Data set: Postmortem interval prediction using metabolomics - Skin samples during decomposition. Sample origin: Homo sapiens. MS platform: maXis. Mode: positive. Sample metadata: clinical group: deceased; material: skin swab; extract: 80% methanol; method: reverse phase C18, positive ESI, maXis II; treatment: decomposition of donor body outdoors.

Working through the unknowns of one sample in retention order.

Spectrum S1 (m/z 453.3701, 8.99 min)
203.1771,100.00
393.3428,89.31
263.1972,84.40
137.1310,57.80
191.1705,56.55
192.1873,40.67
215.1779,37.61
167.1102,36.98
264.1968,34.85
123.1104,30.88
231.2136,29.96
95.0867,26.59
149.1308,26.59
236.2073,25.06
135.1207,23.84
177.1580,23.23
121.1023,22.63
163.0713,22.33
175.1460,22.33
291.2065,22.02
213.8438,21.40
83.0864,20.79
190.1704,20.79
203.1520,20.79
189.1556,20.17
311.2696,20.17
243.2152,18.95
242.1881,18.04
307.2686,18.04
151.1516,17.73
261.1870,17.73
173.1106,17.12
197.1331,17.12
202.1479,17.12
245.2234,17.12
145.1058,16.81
Ion formula probably C31H49O2+. This scan alone may not settle the call.

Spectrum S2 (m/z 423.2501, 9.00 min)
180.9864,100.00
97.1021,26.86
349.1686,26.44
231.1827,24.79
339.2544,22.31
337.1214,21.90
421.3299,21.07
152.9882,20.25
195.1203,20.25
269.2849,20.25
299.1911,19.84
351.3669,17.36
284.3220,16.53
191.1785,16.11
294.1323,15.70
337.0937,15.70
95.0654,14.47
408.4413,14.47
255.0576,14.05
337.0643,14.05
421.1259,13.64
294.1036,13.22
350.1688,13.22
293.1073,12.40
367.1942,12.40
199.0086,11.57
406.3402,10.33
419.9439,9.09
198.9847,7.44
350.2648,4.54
Ion formula probably C20H40O7P+. This scan alone may not settle the call. Some main peaks are unassigned, so the spectrum may be mixed.

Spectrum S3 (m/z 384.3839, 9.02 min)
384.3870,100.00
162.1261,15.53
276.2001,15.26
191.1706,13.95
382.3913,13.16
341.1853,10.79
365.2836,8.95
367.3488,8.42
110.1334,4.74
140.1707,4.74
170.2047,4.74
The ion is C24H50NO2+. This scan alone may not settle the call.

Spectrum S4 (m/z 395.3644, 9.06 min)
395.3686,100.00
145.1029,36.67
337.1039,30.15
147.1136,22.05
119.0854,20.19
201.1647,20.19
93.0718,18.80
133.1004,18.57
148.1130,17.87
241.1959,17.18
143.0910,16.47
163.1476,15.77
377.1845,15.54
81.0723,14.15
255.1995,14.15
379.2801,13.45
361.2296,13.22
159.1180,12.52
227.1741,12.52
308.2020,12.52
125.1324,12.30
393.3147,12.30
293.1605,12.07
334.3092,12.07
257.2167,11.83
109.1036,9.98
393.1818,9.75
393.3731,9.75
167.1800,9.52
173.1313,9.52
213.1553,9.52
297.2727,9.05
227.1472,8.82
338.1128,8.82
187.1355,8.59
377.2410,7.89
Ion formula probably C29H47+. This scan alone may not settle the call.

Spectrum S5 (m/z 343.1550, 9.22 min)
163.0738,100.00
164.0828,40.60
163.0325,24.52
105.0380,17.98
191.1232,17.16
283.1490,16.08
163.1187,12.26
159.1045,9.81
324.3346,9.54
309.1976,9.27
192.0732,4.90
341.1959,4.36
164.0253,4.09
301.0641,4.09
[M+H]+ of C20H22O5; a weak lead is Di(propylene glycol) dibenzoate, CC(COCC(C)OC(=O)c1ccccc1)OC(=O)c1ccccc1 or something close to it. This scan alone may not settle the call. Confidence 0.67.
Possible structures for C20H22O5 [M+H]+ (probability): Di(propylene glycol) dibenzoate, CC(COCC(C)OC(=O)c1ccccc1)OC(=O)c1ccccc1 0.32; 3-(3-benzoyloxypropoxy)propyl benzoate, O=C(OCCCOCCCOC(=O)c1ccccc1)c1ccccc1 0.09; 2-(2-benzoyloxypropoxy)propyl benzoate, CC(COC(=O)c1ccccc1)OCC(C)OC(=O)c1ccccc1 0.06; not listed 0.53

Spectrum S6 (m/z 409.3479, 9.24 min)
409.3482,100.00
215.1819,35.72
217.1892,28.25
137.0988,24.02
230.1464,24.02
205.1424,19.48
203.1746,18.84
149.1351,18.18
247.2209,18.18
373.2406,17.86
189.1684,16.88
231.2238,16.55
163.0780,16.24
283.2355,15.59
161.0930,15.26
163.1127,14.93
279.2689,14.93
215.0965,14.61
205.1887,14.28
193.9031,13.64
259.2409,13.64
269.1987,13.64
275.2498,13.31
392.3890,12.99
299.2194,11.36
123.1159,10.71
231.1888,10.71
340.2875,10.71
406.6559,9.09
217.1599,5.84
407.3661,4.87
Ion formula probably C29H45O+. May be an in-source fragment. Some main peaks are unassigned, so the spectrum may be mixed.

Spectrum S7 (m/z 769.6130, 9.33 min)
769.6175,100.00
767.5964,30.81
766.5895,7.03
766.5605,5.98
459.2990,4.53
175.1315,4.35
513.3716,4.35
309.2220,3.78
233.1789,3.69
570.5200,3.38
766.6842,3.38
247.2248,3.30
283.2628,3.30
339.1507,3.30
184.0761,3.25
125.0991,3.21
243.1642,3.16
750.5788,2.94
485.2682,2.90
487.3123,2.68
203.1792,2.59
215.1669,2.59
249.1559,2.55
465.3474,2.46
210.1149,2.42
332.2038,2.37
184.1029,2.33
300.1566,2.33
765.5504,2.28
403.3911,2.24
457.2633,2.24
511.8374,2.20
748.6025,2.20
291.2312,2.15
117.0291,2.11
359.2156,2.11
Ion formula probably C43H86NaO9+. This ion alone may not settle the call.

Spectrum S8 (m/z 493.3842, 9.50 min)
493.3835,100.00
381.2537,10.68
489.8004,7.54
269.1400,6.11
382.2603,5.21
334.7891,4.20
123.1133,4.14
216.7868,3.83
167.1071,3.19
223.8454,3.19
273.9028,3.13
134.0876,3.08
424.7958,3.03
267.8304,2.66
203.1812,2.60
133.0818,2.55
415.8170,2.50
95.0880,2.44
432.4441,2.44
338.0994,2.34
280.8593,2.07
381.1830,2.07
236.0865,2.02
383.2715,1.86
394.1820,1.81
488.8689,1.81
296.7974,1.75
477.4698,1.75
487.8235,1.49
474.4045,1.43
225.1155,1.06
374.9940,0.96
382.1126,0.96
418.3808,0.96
Ion formula probably C28H54NaO5+. This scan alone may not settle the call.

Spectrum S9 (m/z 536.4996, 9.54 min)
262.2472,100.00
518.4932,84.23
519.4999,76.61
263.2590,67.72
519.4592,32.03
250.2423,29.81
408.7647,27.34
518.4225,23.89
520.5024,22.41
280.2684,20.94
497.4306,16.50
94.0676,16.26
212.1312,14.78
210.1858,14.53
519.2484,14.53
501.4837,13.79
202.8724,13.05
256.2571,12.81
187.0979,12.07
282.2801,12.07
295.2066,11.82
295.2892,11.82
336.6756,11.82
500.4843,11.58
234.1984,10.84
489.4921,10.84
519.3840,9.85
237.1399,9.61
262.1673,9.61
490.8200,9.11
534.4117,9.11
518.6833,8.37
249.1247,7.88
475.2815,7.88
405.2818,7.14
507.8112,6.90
Precursor loses H2O to 518.4932, 2 H2O to 500.4843. Ion formula probably C34H66NO3+. Some main peaks are unassigned, so the spectrum may be mixed.

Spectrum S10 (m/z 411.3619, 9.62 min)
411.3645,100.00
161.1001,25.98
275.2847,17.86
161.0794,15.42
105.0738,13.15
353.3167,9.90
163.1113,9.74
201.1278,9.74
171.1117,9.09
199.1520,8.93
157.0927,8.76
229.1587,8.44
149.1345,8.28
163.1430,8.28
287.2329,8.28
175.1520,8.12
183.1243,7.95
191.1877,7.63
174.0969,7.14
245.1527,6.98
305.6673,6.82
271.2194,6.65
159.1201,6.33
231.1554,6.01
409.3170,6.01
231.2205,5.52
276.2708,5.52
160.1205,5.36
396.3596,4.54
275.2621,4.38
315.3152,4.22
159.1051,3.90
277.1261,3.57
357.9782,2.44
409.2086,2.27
Ion formula probably C29H47O+. This scan alone may not settle the call.

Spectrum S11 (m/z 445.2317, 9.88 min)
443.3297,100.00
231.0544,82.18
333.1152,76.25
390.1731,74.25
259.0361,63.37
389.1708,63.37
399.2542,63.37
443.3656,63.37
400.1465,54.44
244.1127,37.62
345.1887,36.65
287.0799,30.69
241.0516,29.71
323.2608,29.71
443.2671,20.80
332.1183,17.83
Precursor loses C4H8 to 389.1708. Ion formula probably C20H39NaO7P+. This scan alone may not settle the call.

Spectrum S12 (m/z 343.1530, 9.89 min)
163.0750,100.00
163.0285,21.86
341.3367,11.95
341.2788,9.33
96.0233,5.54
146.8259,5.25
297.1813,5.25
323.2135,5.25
[M+H]+ of C20H22O5; a weak lead is Di(propylene glycol) dibenzoate, CC(COCC(C)OC(=O)c1ccccc1)OC(=O)c1ccccc1 or something close to it. This scan alone may not settle the call. Confidence 0.64.
Possible structures for C20H22O5 [M+H]+ (probability): Di(propylene glycol) dibenzoate, CC(COCC(C)OC(=O)c1ccccc1)OC(=O)c1ccccc1 0.41; 2-(2-benzoyloxypropoxy)propyl benzoate, CC(COC(=O)c1ccccc1)OCC(C)OC(=O)c1ccccc1 0.20; 3-(3-benzoyloxypropoxy)propyl benzoate, O=C(OCCCOCCCOC(=O)c1ccccc1)c1ccccc1 0.10; 3-(2-benzoyloxypropoxy)propyl benzoate, CC(COCCCOC(=O)c1ccccc1)OC(=O)c1ccccc1 0.03; not listed 0.26

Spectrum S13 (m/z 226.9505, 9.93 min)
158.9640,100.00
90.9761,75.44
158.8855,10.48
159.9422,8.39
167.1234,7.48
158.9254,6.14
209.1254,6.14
Likely inorganic or metal-containing ion. Confidence 0.80.

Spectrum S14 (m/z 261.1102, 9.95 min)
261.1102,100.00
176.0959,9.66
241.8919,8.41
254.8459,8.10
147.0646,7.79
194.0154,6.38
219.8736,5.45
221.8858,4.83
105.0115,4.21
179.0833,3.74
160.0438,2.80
The ion is C13H18NaO4+. This ion alone may not settle the call.

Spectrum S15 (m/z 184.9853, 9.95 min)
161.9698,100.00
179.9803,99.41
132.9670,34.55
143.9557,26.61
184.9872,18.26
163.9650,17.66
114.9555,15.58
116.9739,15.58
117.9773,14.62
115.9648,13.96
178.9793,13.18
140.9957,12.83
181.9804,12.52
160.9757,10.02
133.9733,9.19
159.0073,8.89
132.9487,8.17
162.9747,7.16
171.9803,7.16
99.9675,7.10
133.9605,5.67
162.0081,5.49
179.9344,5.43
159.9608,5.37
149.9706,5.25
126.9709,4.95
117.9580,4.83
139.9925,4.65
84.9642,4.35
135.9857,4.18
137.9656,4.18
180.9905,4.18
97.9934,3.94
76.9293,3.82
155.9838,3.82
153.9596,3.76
Likely inorganic or metal-containing ion. This scan alone may not settle the call. Confidence 0.78.

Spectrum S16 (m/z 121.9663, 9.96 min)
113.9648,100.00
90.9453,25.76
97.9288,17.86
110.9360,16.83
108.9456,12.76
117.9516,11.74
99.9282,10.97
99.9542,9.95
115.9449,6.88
Likely inorganic or metal-containing ion. Confidence 0.80.
